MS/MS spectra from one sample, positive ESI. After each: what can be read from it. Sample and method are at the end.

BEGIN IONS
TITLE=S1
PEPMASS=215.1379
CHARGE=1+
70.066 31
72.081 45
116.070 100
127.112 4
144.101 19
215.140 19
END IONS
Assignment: Likely Valylproline, CC(C)C(N)C(=O)N1CCCC1C(=O)O or a close isomer (C10H18N2O3, [M+H]+). Class: Carboxylic acids and derivatives. Observed at 99 s.
Candidates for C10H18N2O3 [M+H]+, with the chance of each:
Valylproline, CC(C)C(N)C(=O)N1CCCC1C(=O)O (73%)
not listed (27%)
Assigned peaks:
70.066 C4H8N+
72.081 C4H10N+
116.070 C5H10NO2+ (loss of C5H9NO)
127.112 C8H15O+ (loss of C2H4N2O2)
144.101 C7H14NO2+ (loss of C3H5NO)
215.140 C10H19N2O3+ precursor

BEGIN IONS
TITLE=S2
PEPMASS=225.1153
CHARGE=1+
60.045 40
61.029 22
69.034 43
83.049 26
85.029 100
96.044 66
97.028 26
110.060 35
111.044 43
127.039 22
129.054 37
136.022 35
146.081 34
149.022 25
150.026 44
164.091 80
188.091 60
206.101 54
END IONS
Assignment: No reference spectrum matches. No formula scored well. Fragments with one fitting formula: 61.029 C2H5O2+. Observed at 95 s.

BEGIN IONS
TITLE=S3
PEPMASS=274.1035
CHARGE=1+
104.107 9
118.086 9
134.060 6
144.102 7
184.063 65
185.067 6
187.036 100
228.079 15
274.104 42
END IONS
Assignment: Best ion formula, uncertain: C13H17NNaO4+. A better scan would help confirm this. Observed at 96 s.
Candidates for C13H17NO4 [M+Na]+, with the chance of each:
2-hydroxy-3-methoxy-5-(morpholin-4-ylmethyl)benzaldehyde, COc1cc(CN2CCOCC2)cc(C=O)c1O (12%)
not listed (88%)
Assigned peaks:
104.107 C5H14NO+
118.086 C5H12NO2+
134.060 C8H8NO+
144.102 C7H14NO2+
187.036 C9H8NaO3+ (loss of C4H9NO)
274.104 C13H17NNaO4+ precursor

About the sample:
The study covers: Bacteria, Fungi
Instrument: Q Exactive Plus
Run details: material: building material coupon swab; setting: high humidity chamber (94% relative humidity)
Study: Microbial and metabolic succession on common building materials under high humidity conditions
